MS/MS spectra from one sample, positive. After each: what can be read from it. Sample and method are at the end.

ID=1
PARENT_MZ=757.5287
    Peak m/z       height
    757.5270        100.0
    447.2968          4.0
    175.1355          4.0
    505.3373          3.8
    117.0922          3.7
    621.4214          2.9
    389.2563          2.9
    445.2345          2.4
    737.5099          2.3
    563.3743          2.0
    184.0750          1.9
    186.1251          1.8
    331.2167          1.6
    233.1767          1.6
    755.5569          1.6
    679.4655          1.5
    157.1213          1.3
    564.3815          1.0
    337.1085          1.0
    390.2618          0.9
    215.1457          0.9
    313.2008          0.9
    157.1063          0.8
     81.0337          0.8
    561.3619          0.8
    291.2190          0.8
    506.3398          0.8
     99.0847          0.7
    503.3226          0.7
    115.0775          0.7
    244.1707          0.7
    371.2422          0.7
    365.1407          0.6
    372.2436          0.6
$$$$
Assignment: Best ion formula, uncertain: C42H75N2NaO6P+. This ion alone may not settle the call. Observed at 564 s.
Assigned peaks: m/z 757.5270 C42H75N2NaO6P+ precursor; m/z 244.1707 C16H22NO+; m/z 186.1251 C11H17NNa+; m/z 157.1213 C9H17O2+; m/z 117.0922 C6H13O2+; m/z 81.0337 C5H5O+

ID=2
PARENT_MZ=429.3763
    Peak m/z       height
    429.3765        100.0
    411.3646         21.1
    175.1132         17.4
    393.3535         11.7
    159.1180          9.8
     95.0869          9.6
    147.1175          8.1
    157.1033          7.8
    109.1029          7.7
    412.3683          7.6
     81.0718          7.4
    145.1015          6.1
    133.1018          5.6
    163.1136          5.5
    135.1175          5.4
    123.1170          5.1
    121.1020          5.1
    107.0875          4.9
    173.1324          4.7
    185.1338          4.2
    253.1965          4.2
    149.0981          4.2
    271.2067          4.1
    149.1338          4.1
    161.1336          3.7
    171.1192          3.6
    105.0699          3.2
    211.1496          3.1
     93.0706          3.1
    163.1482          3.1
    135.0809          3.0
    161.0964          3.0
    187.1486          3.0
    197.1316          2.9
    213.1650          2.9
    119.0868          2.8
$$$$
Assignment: Tentatively CCC(CCC(C)C1CCC2C3C(=O)C=C4CC(O)CCC4(C)C3CCC12C)C(C)C or a related isomer (C29H48O2, [M+H]+). Class: Steroids and steroid derivatives. Observed at 565 s.
Chance of each structure for C29H48O2 [M+H]+: CCC(CCC(C)C1CCC2C3C(=O)C=C4CC(O)CCC4(C)C3CCC12C)C(C)C (0.24); 6alpha-hydroxystigmast-4-en-3-one, CCC(CCC(C)C1CCC2C3CC(O)C4=CC(=O)CCC4(C)C3CCC12C)C(C)C (0.10); CCC(CCC(C)C1CCC2C3C(C=O)=C4CC(O)CCC4(C)C3CCC12C)C(C)C (0.05); none of these (0.61)
Assigned peaks: m/z 429.3765 C29H49O2+ precursor; m/z 411.3646 C29H47O+ (loss of H2O); m/z 393.3535 C29H45+ (loss of 2 H2O); m/z 271.2067 C19H27O+; m/z 213.1650 C16H21+; m/z 211.1496 C16H19+; m/z 197.1316 C15H17+; m/z 187.1486 C14H19+; m/z 185.1338 C14H17+; m/z 175.1132 C12H15O+; m/z 173.1324 C13H17+; m/z 163.1482 C12H19+; m/z 163.1136 C11H15O+; m/z 161.1336 C12H17+; m/z 161.0964 C11H13O+; m/z 159.1180 C12H15+; m/z 149.1338 C11H17+; m/z 147.1175 C11H15+; m/z 145.1015 C11H13+; m/z 135.1175 C10H15+; m/z 135.0809 C9H11O+; m/z 133.1018 C10H13+; m/z 123.1170 C9H15+; m/z 121.1020 C9H13+; m/z 119.0868 C9H11+; m/z 109.1029 C8H13+; m/z 105.0699 C8H9+; m/z 95.0869 C7H11+; m/z 93.0706 C7H9+

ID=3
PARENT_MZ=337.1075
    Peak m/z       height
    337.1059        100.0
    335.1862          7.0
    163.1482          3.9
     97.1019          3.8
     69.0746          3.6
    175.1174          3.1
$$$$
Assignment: Best ion formula, uncertain: C18H18NaO5+. A better scan would help confirm this. Observed at 560 s.

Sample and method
Species: Homo sapiens
Instrument: maXis
Preparation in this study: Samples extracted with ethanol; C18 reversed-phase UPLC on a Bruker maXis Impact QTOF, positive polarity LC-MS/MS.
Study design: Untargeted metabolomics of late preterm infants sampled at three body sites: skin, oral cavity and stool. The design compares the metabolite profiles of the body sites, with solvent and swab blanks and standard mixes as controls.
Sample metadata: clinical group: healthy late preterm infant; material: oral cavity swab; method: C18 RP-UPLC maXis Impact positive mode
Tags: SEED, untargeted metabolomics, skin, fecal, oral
